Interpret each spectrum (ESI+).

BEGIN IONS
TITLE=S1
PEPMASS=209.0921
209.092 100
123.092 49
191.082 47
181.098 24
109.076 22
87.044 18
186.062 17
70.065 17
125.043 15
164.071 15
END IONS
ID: Likely formula C10H12N2O3 ([M+H]+, ion C10H13N2O3+). CE 30.
Annotated peaks: 209.092: C10H13N2O3+ (precursor); 191.082: C10H11N2O2+ (H2O lost); 181.098: C9H13N2O2+ (CO lost); 164.071: C9H10NO2+ (CH3NO lost); 123.092: C7H11N2+ (C3H2O3 lost); 109.076: C6H9N2+; 87.044: C4H7O2+; 70.065: C4H8N+

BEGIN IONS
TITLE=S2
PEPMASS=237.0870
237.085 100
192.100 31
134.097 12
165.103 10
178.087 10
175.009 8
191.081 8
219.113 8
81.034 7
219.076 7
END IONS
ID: Best ion formula, uncertain: C11H13N2O4+. This spectrum alone may not be enough to confirm it. CE 30.

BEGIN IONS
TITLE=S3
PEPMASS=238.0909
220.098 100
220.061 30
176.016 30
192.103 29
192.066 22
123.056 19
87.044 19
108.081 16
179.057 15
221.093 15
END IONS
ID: Small ions: 108.081 C7H10N+, 87.044 C4H7O2+. CE 30.

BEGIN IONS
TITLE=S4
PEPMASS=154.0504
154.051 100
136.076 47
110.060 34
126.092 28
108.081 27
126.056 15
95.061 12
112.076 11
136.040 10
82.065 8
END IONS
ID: Likely formula C7H7NO3 ([M+H]+, ion C7H8NO3+). CE 40.

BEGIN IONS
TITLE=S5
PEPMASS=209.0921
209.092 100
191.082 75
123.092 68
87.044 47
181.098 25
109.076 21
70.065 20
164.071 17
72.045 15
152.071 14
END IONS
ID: Likely formula C10H12N2O3 ([M+H]+, ion C10H13N2O3+). CE 30.
Annotated peaks: 209.092: C10H13N2O3+ (precursor); 191.082: C10H11N2O2+ (H2O lost); 181.098: C9H13N2O2+ (CO lost); 164.071: C9H10NO2+ (CH3NO lost); 152.071: C8H10NO2+ (C2H3NO lost); 123.092: C7H11N2+ (C3H2O3 lost); 109.076: C6H9N2+; 87.044: C4H7O2+; 72.045: C3H6NO+; 70.065: C4H8N+

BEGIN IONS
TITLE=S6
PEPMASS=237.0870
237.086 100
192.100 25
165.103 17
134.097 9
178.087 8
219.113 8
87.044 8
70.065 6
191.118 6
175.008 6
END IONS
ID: Small ions: 165.103 C9H13N2O+, 134.097 C9H12N+, 87.044 C4H7O2+, 70.065 C4H8N+. Possible markers: 70.065 (proline immonium). CE 30.

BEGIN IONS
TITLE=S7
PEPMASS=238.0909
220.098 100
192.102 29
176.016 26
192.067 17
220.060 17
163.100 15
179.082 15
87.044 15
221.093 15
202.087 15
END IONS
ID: Small ions: 87.044 C4H7O2+. CE 30.

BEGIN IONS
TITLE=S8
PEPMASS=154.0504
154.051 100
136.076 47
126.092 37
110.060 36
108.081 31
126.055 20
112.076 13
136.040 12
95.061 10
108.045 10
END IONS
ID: Likely formula C7H7NO3 ([M+H]+, ion C7H8NO3+). CE 40.

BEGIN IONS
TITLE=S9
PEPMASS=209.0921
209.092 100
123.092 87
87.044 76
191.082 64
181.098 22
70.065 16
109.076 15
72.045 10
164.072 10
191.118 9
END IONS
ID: Likely formula C10H12N2O3 ([M+H]+, ion C10H13N2O3+). CE 30.
Annotated peaks: 209.092: C10H13N2O3+ (precursor); 191.082: C10H11N2O2+ (H2O lost); 181.098: C9H13N2O2+ (CO lost); 164.072: C9H10NO2+ (CH3NO lost); 123.092: C7H11N2+ (C3H2O3 lost); 109.076: C6H9N2+; 87.044: C4H7O2+; 72.045: C3H6NO+; 70.065: C4H8N+

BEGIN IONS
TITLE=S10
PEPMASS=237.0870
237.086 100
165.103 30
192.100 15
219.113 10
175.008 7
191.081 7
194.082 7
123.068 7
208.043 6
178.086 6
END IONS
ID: Losses from the precursor: HNCO to 194.082, CH2O2 to 191.081. Small ions: 165.103 C9H13N2O+. CE 30.

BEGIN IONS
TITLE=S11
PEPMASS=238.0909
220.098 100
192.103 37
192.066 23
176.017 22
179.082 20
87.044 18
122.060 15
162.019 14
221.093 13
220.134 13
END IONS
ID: Small ions: 122.060 C7H8NO+, 87.044 C4H7O2+. CE 30.

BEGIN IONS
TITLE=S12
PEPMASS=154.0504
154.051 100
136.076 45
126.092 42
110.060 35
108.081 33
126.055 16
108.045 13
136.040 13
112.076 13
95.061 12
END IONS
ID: Likely formula C7H7NO3 ([M+H]+, ion C7H8NO3+). CE 40.

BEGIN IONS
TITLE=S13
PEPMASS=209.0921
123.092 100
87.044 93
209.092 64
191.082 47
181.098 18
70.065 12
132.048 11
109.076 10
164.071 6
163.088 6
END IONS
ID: Likely formula C10H12N2O3 ([M+H]+, ion C10H13N2O3+). CE 30.
Annotated peaks: 209.092: C10H13N2O3+ (precursor); 191.082: C10H11N2O2+ (H2O lost); 181.098: C9H13N2O2+ (CO lost); 164.071: C9H10NO2+ (CH3NO lost); 163.088: C9H11N2O+ (CH2O2 lost); 123.092: C7H11N2+ (C3H2O3 lost); 109.076: C6H9N2+; 87.044: C4H7O2+; 70.065: C4H8N+

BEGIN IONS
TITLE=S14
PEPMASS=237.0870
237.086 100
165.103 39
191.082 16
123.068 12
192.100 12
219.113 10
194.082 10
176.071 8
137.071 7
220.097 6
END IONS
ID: Losses from the precursor: HNCO to 194.082, CH2O2 to 191.082. Small ions: 165.103 C9H13N2O+, 137.071 C7H9N2O+. CE 30.

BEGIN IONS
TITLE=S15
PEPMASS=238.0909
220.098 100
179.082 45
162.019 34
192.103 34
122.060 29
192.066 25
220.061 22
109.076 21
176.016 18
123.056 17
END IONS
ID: Small ions: 122.060 C7H8NO+. CE 30.

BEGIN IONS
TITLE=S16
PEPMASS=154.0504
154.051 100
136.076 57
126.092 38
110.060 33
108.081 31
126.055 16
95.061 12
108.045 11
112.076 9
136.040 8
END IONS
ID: Likely formula C7H7NO3 ([M+H]+, ion C7H8NO3+). CE 40.

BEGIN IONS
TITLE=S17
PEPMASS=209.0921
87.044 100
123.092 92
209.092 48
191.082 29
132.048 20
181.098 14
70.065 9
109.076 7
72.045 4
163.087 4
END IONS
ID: Likely formula C10H12N2O3 ([M+H]+, ion C10H13N2O3+). CE 30.
Annotated peaks: 209.092: C10H13N2O3+ (precursor); 191.082: C10H11N2O2+ (H2O lost); 181.098: C9H13N2O2+ (CO lost); 163.087: C9H11N2O+ (CH2O2 lost); 123.092: C7H11N2+ (C3H2O3 lost); 109.076: C6H9N2+; 87.044: C4H7O2+; 72.045: C3H6NO+; 70.065: C4H8N+

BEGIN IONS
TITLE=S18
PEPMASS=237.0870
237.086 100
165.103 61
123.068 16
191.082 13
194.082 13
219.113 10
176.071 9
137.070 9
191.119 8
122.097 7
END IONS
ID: Losses from the precursor: HNCO to 194.082, CH2O2 to 191.082. Small ions: 165.103 C9H13N2O+, 122.097 C8H12N+. CE 30.

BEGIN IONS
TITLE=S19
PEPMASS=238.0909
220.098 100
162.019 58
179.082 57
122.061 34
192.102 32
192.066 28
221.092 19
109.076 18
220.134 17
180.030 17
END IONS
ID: Small ions: 122.061 C7H8NO+. CE 30.

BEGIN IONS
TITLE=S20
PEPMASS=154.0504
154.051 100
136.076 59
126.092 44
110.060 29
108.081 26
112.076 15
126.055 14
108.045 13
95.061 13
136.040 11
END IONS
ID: Likely formula C7H7NO3 ([M+H]+, ion C7H8NO3+). CE 40.

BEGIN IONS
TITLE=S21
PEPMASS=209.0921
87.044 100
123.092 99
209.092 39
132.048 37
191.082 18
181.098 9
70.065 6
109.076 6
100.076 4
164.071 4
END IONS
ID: Likely formula C10H12N2O3 ([M+H]+, ion C10H13N2O3+). This scan alone may not settle the call. CE 30.
Annotated peaks: 209.092: C10H13N2O3+ (precursor); 191.082: C10H11N2O2+ (H2O lost); 181.098: C9H13N2O2+ (CO lost); 123.092: C7H11N2+ (C3H2O3 lost); 109.076: C6H9N2+; 100.076: C5H10NO+; 87.044: C4H7O2+; 70.065: C4H8N+

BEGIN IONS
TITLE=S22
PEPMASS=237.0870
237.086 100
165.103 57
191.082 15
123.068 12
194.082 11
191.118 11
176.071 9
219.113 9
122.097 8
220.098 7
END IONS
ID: Losses from the precursor: HNCO to 194.082, CH2O2 to 191.082. Small ions: 165.103 C9H13N2O+, 122.097 C8H12N+. CE 30.

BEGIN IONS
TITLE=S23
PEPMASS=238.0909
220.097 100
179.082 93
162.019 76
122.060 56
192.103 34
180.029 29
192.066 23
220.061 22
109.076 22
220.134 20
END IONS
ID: Small ions: 122.060 C7H8NO+. CE 30.

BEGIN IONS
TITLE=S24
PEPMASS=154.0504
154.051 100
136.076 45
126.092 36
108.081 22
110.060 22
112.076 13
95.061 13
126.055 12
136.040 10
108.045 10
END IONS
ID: Likely formula C7H7NO3 ([M+H]+, ion C7H8NO3+). CE 40.

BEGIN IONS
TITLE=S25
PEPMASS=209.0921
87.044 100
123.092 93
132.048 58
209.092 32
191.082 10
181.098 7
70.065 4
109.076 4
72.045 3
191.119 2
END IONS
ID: Likely formula C10H12N2O3 ([M+H]+, ion C10H13N2O3+). This scan alone may not settle the call. CE 30.
Annotated peaks: 209.092: C10H13N2O3+ (precursor); 191.082: C10H11N2O2+ (H2O lost); 181.098: C9H13N2O2+ (CO lost); 123.092: C7H11N2+ (C3H2O3 lost); 87.044: C4H7O2+; 70.065: C4H8N+

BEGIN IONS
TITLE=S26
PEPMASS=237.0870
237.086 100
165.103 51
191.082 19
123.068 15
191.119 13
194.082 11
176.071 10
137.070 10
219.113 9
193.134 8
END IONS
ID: Losses from the precursor: HNCO to 194.082, CH2O2 to 191.082. Small ions: 165.103 C9H13N2O+. CE 30.

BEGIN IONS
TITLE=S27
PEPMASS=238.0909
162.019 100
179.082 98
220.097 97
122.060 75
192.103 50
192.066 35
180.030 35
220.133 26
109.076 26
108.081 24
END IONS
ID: Small ions: 122.060 C7H8NO+, 108.081 C7H10N+. CE 30.

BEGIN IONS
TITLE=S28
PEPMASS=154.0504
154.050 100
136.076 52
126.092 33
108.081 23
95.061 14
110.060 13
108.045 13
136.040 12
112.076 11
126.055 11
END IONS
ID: Likely formula C7H7NO3 ([M+H]+, ion C7H8NO3+). CE 40.

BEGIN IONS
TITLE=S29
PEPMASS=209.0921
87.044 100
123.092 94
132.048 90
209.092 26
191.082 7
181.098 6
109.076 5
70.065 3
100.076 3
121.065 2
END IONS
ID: Best ion formula, uncertain: C10H13N2O3+. This scan alone may not settle the call. CE 30.
Annotated peaks: 209.092: C10H13N2O3+ (precursor); 191.082: C10H11N2O2+ (H2O lost); 181.098: C9H13N2O2+ (CO lost); 123.092: C7H11N2+ (C3H2O3 lost); 109.076: C6H9N2+; 87.044: C4H7O2+

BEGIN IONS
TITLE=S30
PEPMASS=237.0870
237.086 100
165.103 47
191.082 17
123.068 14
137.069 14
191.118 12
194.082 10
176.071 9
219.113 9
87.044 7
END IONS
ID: Losses from the precursor: HNCO to 194.082, CH2O2 to 191.082. Small ions: 165.103 C9H13N2O+, 87.044 C4H7O2+. CE 30.

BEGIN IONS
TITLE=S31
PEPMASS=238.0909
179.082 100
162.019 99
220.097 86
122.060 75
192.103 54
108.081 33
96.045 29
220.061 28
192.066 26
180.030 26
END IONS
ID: Small ions: 122.060 C7H8NO+, 108.081 C7H10N+, 96.045 C5H6NO+. CE 30.

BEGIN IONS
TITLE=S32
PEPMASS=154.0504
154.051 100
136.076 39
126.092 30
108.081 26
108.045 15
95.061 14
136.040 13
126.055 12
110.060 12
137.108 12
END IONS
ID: Likely formula C7H7NO3 ([M+H]+, ion C7H8NO3+). CE 40.

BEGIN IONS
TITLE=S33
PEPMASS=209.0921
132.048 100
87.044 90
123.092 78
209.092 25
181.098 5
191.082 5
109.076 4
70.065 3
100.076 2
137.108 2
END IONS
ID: Best ion formula, uncertain: C10H13N2O3+. This scan alone may not settle the call. CE 30.
Annotated peaks: 209.092: C10H13N2O3+ (precursor); 191.082: C10H11N2O2+ (H2O lost); 181.098: C9H13N2O2+ (CO lost); 123.092: C7H11N2+ (C3H2O3 lost); 109.076: C6H9N2+; 87.044: C4H7O2+

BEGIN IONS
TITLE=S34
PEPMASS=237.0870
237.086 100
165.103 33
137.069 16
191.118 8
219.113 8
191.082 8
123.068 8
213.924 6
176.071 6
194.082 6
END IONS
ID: Losses from the precursor: HNCO to 194.082, CH2O2 to 191.082. Small ions: 165.103 C9H13N2O+. CE 30.

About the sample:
Instrument: Thermo Orbitrap Exploris 480
Study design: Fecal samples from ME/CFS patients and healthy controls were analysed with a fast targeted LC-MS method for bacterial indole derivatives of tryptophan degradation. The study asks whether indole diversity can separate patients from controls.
Material: feces
Extract: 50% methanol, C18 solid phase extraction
Clinical group: ME/CFS patient
This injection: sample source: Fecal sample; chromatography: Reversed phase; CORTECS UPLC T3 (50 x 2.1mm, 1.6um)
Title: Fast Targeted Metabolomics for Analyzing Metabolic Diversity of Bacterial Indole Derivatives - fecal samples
